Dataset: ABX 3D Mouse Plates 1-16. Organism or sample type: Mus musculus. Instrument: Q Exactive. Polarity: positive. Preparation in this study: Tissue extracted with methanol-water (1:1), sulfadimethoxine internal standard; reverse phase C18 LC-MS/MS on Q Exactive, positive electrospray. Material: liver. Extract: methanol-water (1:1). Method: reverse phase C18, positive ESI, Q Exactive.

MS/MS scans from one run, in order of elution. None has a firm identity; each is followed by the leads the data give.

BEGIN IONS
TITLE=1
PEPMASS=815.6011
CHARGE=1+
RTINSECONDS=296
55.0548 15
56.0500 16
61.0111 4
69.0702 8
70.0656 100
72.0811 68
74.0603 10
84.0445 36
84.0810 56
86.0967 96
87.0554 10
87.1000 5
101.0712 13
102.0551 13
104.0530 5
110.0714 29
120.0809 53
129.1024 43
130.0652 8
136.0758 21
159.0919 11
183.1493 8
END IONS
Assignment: Small ions: 159.0919 C10H11N2+, 136.0758 C8H10NO+, 130.0652 C9H8N+, 129.1024 C6H13N2O+, 120.0809 C8H10N+, 110.0714 C5H8N3+, 102.0551 C4H8NO2+, 101.0712 C4H9N2O+, 87.0554 C3H7N2O+, 86.0967 C5H12N+, 84.0810 C5H10N+, 84.0445 C4H6NO+, 74.0603 C3H8NO+, 72.0811 C4H10N+, 70.0656 C4H8N+, 69.0702 C5H9+, 56.0500 C3H6N+, 55.0548 C4H7+. Possible markers: 136.0758 (tyrosine immonium), 120.0809 (phenylalanine immonium), 110.0714 (histidine immonium).

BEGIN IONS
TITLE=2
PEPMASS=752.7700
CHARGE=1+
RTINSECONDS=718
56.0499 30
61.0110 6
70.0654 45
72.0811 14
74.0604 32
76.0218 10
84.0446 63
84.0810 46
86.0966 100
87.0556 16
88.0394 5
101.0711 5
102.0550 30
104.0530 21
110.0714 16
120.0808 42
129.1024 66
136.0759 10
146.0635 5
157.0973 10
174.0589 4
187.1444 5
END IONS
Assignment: Small ions: 157.0973 C7H13N2O2+, 136.0759 C8H10NO+, 129.1024 C6H13N2O+, 120.0808 C8H10N+, 110.0714 C5H8N3+, 102.0550 C4H8NO2+, 101.0711 C4H9N2O+, 88.0394 C3H6NO2+, 87.0556 C3H7N2O+, 86.0966 C5H12N+, 84.0810 C5H10N+, 84.0446 C4H6NO+, 74.0604 C3H8NO+, 72.0811 C4H10N+, 70.0654 C4H8N+, 56.0499 C3H6N+. Possible markers: 120.0808 (phenylalanine immonium), 110.0714 (histidine immonium), 86.0966 (leucine or isoleucine immonium).

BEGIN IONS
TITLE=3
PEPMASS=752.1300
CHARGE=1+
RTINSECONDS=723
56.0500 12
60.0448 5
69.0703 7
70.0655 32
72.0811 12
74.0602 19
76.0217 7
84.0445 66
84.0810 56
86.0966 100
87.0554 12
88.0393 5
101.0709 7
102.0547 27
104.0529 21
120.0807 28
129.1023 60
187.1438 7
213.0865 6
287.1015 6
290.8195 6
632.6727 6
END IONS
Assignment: Small ions: 129.1023 C6H13N2O+, 120.0807 C8H10N+, 102.0547 C4H8NO2+, 101.0709 C4H9N2O+, 88.0393 C3H6NO2+, 87.0554 C3H7N2O+, 86.0966 C5H12N+, 84.0810 C5H10N+, 84.0445 C4H6NO+, 74.0602 C3H8NO+, 72.0811 C4H10N+, 70.0655 C4H8N+, 69.0703 C5H9+, 60.0448 C2H6NO+, 56.0500 C3H6N+. Possible markers: 120.0807 (phenylalanine immonium), 86.0966 (leucine or isoleucine immonium), 84.0810 (lysine or pipecolate immonium).
